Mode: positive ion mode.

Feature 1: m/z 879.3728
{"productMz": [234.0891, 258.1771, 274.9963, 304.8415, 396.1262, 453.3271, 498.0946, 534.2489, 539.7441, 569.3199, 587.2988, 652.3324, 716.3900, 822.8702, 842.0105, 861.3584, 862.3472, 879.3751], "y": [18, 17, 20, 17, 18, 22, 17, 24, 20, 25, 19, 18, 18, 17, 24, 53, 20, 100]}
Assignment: Losses from the precursor: NH3 to 862.3472, H2O to 861.3584. RT = 266 s

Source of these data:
Organism or sample type: Homo sapiens
Instrument: maXis
Run details: method: C18 reverse phase, ESI positive, maXis; extract: ethanol-water 1:1; clinical group: healthy; material: facial skin swab
Study: Shiseido skin samples
